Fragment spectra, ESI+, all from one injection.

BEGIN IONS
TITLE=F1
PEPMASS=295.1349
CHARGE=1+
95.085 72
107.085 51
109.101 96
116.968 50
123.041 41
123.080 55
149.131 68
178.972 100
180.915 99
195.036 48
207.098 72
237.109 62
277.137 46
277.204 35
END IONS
Reads as siloxane background ion. This scan alone may not settle the call. Retention time: 5371 s.

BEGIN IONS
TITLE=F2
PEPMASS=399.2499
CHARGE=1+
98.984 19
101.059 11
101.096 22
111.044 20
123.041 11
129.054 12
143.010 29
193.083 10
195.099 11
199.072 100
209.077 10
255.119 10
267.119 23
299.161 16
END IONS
[M+H]+ of C18H39O7P; probably Tri(butoxyethyl)phosphate, CCCCOCCOP(=O)(OCCOCCCC)OCCOCCCC or a near isomer. Likely class: Organic phosphoric acids and derivatives. Retention time: 5367 s.
Ranked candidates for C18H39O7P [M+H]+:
  Tri(butoxyethyl)phosphate, CCCCOCCOP(=O)(OCCOCCCC)OCCOCCCC, p=40%
  none of these, p=60%
Fragment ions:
  98.984 H4O4P+
  101.059 C5H9O2+
  101.096 C6H13O+
  111.044 C6H7O2+
  129.054 C6H9O3+
  143.010 C2H8O5P+
  199.072 C6H16O5P+
  299.161 C12H28O6P+ (C6H12O lost)

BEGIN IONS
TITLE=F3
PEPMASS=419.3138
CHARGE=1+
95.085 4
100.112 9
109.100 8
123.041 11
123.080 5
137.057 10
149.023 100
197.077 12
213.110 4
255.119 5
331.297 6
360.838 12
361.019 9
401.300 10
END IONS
The ion is C26H43O4+. Likely class: Benzene and substituted derivatives. This scan alone may not settle the call. Retention time: 5220 s.
Fragment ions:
  95.085 C7H11+
  109.100 C8H13+
  123.080 C8H11O+
  149.023 C8H5O3+
  331.297 C23H39O+ (C3H4O3 lost)

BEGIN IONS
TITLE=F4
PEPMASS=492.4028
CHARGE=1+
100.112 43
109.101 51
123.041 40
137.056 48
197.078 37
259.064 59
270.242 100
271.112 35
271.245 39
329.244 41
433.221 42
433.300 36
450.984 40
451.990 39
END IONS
Ion formula probably C30H54NO4+. Some main peaks are unassigned, so the spectrum may be mixed. Retention time: 5360 s.

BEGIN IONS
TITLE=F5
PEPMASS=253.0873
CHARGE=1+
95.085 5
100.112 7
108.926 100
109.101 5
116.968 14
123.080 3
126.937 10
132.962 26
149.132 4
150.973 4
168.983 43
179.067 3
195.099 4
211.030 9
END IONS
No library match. No formula scored well. By mass alone: 109.101 C8H13+. Retention time: 5286 s.

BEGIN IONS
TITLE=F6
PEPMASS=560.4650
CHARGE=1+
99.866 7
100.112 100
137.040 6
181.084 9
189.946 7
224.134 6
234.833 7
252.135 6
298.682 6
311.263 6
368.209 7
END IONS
Ion formula probably C35H62NO4+. Retention time: 5316 s.
Fragment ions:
  100.112 C6H14N+

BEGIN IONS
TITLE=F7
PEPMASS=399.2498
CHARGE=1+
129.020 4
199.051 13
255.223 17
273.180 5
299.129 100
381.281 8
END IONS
The ion is C18H40O7P+. This scan alone may not settle the call. Some main peaks are unassigned, so the spectrum may be mixed. Retention time: 5235 s.

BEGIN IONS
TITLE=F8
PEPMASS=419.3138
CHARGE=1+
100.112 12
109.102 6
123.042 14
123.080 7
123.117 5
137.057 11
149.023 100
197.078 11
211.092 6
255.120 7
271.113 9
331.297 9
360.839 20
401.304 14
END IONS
Ion C26H43O4+, likely [M+H]+ of C26H42O4; structure open. Likely class: Benzene and substituted derivatives. Retention time: 5282 s.
Ranked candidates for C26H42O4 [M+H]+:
  Diisononyl phthalate, CC(C)CCCCCCOC(=O)c1ccccc1C(=O)OCCCCCCC(C)C, p=30%
  none of these, p=70%
Fragment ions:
  109.102 C8H13+
  123.080 C8H11O+
  123.117 C9H15+
  149.023 C8H5O3+
  331.297 C23H39O+ (C3H4O3 lost)
  401.304 C26H41O3+ (H2O lost)

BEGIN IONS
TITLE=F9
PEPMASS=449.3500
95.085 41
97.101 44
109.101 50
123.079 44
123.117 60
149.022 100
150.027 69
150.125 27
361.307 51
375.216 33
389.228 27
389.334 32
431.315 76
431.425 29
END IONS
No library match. No formula scored well. By mass alone: 123.117 C9H15+, 109.101 C8H13+, 97.101 C7H13+, 95.085 C7H11+. Retention time: 5345 s.

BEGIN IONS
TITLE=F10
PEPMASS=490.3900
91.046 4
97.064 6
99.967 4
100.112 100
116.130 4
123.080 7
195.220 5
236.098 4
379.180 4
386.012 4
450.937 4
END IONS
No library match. Tentative formulas, best first: C27H56NO4S+ (48% of fragment height). By mass alone: 100.112 C6H14N+. Retention time: 5355 s.

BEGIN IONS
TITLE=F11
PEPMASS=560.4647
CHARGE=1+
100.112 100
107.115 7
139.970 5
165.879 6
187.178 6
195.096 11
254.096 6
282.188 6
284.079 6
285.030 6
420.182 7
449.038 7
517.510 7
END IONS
Ion formula probably C35H62NO4+. Retention time: 5253 s.
Fragment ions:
  100.112 C6H14N+

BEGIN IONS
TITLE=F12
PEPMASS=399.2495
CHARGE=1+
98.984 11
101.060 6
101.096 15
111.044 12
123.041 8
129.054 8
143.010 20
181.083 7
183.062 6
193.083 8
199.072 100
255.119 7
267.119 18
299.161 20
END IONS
[M+H]+ of C18H39O7P; probably Tri(butoxyethyl)phosphate, CCCCOCCOP(=O)(OCCOCCCC)OCCOCCCC or a near isomer. Likely class: Organic phosphoric acids and derivatives. Retention time: 5292 s.
Ranked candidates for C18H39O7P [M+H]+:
  Tri(butoxyethyl)phosphate, CCCCOCCOP(=O)(OCCOCCCC)OCCOCCCC, p=44%
  none of these, p=56%
Fragment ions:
  98.984 H4O4P+
  101.060 C5H9O2+
  101.096 C6H13O+
  111.044 C6H7O2+
  129.054 C6H9O3+
  143.010 C2H8O5P+
  199.072 C6H16O5P+
  299.161 C12H28O6P+ (C6H12O lost)

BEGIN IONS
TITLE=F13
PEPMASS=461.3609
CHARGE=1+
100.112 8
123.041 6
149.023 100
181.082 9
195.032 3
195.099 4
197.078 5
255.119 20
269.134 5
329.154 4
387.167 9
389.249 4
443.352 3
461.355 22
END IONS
Ion C29H49O4+, likely [M+H]+ of C29H48O4; structure open. Likely class: Benzene and substituted derivatives. This scan alone may not settle the call. Retention time: 5268 s.
Ranked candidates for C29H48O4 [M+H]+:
  1-O-decyl 2-O-undecyl benzene-1,2-dicarboxylate, CCCCCCCCCCCOC(=O)c1ccccc1C(=O)OCCCCCCCCCC, p=13%
  2-henicosoxycarbonylbenzoic acid, CCCCCCCCCCCCCCCCCCCCCOC(=O)c1ccccc1C(=O)O, p=8%
  none of these, p=79%
Fragment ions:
  149.023 C8H5O3+

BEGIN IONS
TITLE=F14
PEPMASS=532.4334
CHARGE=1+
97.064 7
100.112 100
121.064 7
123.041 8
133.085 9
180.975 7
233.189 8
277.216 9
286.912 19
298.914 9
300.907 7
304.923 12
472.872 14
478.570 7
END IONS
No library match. Tentative formulas, best first: C33H58NO4+ (38% of fragment height). By mass alone: 121.064 C8H9O+, 100.112 C6H14N+. Retention time: 5294 s.

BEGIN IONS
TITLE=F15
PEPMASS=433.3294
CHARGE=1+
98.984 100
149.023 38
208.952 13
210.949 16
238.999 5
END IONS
Ion formula probably C27H45O4+. Some main peaks are unassigned, so the spectrum may be mixed. Retention time: 5208 s.

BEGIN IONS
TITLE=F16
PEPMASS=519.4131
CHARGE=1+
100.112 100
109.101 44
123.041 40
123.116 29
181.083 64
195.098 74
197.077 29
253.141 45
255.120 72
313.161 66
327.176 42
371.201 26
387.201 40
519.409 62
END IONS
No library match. No formula scored well. By mass alone: 123.116 C9H15+, 109.101 C8H13+, 100.112 C6H14N+. Retention time: 5300 s.

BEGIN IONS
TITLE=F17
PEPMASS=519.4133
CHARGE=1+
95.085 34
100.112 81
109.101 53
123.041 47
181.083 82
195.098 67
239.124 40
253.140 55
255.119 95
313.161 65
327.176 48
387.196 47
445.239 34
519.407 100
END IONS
Ion formula probably C31H55N2O4+. This scan alone may not settle the call. Retention time: 5237 s.

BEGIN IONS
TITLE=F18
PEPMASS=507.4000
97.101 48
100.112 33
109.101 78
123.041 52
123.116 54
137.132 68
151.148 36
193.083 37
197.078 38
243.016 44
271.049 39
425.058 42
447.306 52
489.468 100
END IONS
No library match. No formula scored well. By mass alone: 151.148 C11H19+, 137.132 C10H17+, 123.116 C9H15+, 109.101 C8H13+, 100.112 C6H14N+, 97.101 C7H13+. Retention time: 5296 s.

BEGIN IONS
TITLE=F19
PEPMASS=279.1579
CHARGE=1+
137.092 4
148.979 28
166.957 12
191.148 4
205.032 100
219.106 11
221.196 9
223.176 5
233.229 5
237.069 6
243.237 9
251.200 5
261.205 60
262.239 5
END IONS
The ion is C16H23O4+. This scan alone may not settle the call. Some main peaks are unassigned, so the spectrum may be mixed. Retention time: 5210 s.

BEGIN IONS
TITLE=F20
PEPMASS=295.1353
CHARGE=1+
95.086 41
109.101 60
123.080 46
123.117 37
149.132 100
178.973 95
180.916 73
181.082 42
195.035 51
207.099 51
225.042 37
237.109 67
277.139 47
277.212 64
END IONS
Reads as siloxane background ion. This scan alone may not settle the call. Retention time: 5246 s.

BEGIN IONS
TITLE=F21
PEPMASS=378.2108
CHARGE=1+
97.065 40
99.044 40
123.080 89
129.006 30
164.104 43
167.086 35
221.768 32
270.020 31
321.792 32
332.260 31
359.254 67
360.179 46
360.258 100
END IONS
Ion formula probably C17H32NO8+. The call may need more than this one scan. Retention time: 5287 s.

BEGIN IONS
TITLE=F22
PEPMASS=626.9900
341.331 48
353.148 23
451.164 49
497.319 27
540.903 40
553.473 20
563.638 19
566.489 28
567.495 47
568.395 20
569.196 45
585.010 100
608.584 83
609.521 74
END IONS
Reads as inorganic or metal-containing ion. This scan alone may not settle the call. Retention time: 5234 s.

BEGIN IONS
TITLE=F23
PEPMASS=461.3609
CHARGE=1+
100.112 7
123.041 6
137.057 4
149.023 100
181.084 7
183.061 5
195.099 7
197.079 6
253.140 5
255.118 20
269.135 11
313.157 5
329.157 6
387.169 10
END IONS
Ion C29H49O4+, likely [M+H]+ of C29H48O4; structure open. Likely class: Benzene and substituted derivatives. This scan alone may not settle the call. Retention time: 5392 s.
Ranked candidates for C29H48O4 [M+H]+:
  1-O-decyl 2-O-undecyl benzene-1,2-dicarboxylate, CCCCCCCCCCCOC(=O)c1ccccc1C(=O)OCCCCCCCCCC, p=13%
  2-henicosoxycarbonylbenzoic acid, CCCCCCCCCCCCCCCCCCCCCOC(=O)c1ccccc1C(=O)O, p=8%
  none of these, p=79%
Fragment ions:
  149.023 C8H5O3+

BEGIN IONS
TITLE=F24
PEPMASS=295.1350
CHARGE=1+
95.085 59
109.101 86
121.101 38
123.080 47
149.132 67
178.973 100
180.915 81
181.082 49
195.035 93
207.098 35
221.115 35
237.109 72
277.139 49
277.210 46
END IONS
Reads as siloxane background ion. This scan alone may not settle the call. Retention time: 5308 s.

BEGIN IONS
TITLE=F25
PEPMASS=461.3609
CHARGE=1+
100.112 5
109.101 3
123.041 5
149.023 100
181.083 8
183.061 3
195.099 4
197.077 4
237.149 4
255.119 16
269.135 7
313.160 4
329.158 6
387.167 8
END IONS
Ion C29H49O4+, likely [M+H]+ of C29H48O4; structure open. Likely class: Benzene and substituted derivatives. Retention time: 5330 s.
Ranked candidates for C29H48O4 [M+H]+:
  1-O-decyl 2-O-undecyl benzene-1,2-dicarboxylate, CCCCCCCCCCCOC(=O)c1ccccc1C(=O)OCCCCCCCCCC, p=20%
  2-henicosoxycarbonylbenzoic acid, CCCCCCCCCCCCCCCCCCCCCOC(=O)c1ccccc1C(=O)O, p=7%
  none of these, p=73%
Fragment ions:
  149.023 C8H5O3+

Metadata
Organism: Mus musculus
Instrument: LTQ Orbitrap Velos
Time: 2 days
Method: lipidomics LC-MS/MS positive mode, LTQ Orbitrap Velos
Material: lung
Project: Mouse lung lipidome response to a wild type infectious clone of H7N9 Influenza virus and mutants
Tags: omics, lipidomics, H7N9
MassIVE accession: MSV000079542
